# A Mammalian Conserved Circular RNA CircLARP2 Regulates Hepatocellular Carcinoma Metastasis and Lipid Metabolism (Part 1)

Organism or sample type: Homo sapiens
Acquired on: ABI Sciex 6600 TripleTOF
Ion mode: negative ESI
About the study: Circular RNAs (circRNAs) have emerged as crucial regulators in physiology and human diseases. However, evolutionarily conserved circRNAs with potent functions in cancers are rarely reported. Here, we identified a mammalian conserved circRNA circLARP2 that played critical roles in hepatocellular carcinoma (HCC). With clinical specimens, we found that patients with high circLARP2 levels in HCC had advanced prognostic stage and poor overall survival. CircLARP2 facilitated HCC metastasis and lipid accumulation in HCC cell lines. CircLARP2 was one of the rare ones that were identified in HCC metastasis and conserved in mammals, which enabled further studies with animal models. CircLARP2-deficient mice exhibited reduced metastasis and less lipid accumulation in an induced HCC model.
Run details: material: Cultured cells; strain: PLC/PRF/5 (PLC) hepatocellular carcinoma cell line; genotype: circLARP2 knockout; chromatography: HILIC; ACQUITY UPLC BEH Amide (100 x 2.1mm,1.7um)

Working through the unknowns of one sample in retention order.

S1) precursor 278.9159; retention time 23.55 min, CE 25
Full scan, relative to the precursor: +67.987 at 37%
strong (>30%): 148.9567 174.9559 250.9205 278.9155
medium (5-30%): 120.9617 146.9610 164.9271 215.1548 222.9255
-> Likely inorganic or metal-containing ion.

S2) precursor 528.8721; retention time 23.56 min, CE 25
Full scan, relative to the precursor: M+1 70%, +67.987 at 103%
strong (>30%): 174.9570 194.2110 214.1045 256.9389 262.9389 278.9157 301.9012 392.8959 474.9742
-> Likely inorganic or metal-containing ion.

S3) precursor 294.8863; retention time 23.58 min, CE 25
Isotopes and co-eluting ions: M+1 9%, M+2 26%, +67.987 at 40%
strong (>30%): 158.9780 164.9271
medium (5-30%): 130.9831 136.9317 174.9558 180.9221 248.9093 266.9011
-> Likely inorganic or metal-containing ion.

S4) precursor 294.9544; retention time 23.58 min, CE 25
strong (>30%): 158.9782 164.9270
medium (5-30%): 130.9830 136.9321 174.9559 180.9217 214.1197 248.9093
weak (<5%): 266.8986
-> Likely inorganic or metal-containing ion. The spectrum may be mixed.

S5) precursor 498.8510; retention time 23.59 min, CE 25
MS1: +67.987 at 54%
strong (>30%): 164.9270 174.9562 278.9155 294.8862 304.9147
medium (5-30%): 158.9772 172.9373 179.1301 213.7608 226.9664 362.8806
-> Likely inorganic or metal-containing ion.

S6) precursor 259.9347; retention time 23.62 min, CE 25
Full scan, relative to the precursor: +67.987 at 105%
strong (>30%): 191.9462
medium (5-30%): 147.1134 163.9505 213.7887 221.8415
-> Likely inorganic or metal-containing ion.

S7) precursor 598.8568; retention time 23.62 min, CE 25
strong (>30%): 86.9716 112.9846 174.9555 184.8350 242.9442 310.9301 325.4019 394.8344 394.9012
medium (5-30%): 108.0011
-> Likely inorganic or metal-containing ion. The spectrum may be mixed.

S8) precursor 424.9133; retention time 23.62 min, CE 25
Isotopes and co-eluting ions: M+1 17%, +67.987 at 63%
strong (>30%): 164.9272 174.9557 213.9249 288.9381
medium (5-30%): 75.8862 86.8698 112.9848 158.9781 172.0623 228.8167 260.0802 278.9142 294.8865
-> Likely inorganic or metal-containing ion.
